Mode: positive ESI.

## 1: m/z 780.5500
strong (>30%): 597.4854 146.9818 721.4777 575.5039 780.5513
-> Likely formula C42H80NO8P ([M+Na]+, ion C42H80NNaO8P+). Confidence 0.83. RT = 18.8 min.
Peaks:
146.9818 C2H5NaO4P+
575.5039 C37H67O4+
721.4777 C39H71NaO8P+ (loss of C3H9N)
780.5513 precursor

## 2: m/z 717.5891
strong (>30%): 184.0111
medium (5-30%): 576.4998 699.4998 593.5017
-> Best ion formula, uncertain: C40H82N2O6P+. RT = 19.3 min

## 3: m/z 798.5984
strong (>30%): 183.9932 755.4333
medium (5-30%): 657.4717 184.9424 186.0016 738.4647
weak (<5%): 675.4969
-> Best ion formula, uncertain: C45H85NO8P+. A better scan would help confirm this. RT = 20.0 min

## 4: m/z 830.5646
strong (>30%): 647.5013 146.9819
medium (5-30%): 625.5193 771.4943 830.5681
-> Likely formula C46H82NO8P ([M+Na]+, ion C46H82NNaO8P+). Confidence 0.78. RT = 18.7 min.
Peaks:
146.9819 C2H5NaO4P+
625.5193 C41H69O4+
771.4943 C43H73NaO8P+ (loss of C3H9N)
830.5681 precursor

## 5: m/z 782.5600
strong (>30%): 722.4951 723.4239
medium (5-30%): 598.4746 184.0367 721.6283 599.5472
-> Best ion formula, uncertain: C44H79NO8P+. What was isolated is the M+2 isotope of that ion. RT = 19.0 min

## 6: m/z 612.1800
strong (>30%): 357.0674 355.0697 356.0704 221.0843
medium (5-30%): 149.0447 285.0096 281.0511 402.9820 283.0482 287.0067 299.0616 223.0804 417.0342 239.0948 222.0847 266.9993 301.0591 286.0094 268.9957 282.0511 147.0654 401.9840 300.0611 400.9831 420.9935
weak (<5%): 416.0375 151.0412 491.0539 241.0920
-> Fragments with one fitting formula: 149.0447 C5H9O5+, 147.0654 C6H11O4+. RT = 20.2 min

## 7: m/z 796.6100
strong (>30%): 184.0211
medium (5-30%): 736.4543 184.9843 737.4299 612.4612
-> Best ion formula, uncertain: C46H85NO7P+. What was isolated is the M+2 isotope of that ion. RT = 20.0 min

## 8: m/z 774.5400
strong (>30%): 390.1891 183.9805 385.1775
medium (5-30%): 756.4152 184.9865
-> Best ion formula, uncertain: C45H77NO7P+. A better scan would help confirm this. RT = 19.9 min

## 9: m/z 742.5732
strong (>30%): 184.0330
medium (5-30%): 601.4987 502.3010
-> Best ion formula, uncertain: C42H81NO7P+. A better scan would help confirm this. Much of the strong signal is not assigned to this ion. RT = 20.0 min

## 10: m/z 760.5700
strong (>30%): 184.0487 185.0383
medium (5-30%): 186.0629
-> Best ion formula, uncertain: C45H78NO8+. A better scan would help confirm this. Much of the strong signal is not assigned to this ion. RT = 19.2 min

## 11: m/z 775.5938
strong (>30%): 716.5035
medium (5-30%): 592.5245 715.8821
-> Best ion formula, uncertain: C42H84N2O8P+. A better scan would help confirm this. RT = 19.3 min

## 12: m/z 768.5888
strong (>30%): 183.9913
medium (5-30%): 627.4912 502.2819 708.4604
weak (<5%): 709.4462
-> Likely formula C44H84NO8P ([M+H-H2O]+, ion C44H83NO7P+). A better scan would help confirm this. Confidence 0.73. RT = 20.1 min.
Peaks:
183.9913 C7H5O4P+•

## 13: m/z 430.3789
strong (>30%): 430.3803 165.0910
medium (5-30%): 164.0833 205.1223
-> Fragments with one fitting formula: 165.0910 C10H13O2+. RT = 19.7 min

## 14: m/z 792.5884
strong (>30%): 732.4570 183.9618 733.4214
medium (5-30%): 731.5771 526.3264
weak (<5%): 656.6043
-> Best ion formula, uncertain: C46H83NO7P+. Much of the strong signal is not assigned to this ion. RT = 19.9 min

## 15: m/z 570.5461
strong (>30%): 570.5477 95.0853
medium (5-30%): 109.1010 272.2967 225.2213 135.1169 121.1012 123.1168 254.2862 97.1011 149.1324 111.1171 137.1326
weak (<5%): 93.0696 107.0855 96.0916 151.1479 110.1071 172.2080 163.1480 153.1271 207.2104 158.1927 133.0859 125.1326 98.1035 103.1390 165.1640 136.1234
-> Best ion formula, uncertain: C35H72NO4+. A better scan would help confirm this. Confidence 0.58. RT = 19.8 min.
Peaks:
93.0696 C7H9+
95.0853 C7H11+
97.1011 C7H13+
107.0855 C8H11+
109.1010 C8H13+
111.1171 C8H15+
121.1012 C9H13+
123.1168 C9H15+
125.1326 C9H17+
135.1169 C10H15+
137.1326 C10H17+
149.1324 C11H17+
151.1479 C11H19+
153.1271 C10H17O+
163.1480 C12H19+
165.1640 C12H21+
207.2104 C15H27+
225.2213 C15H29O+
570.5477 precursor

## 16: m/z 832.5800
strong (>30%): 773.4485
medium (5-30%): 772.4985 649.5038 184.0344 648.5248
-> Best ion formula, uncertain: C48H83NO8P+. A better scan would help confirm this. Much of the strong signal is not assigned to this ion. RT = 18.8 min

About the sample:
Sample origin: Homo sapiens
Acquired on: LTQ Velos ETD
Study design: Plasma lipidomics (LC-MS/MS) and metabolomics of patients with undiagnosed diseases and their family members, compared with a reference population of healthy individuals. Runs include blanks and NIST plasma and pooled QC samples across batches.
This injection: clinical group: undiagnosed disease network participant (proband or relative); material: blood plasma; method: LC-MS/MS lipidomics, positive mode
Study: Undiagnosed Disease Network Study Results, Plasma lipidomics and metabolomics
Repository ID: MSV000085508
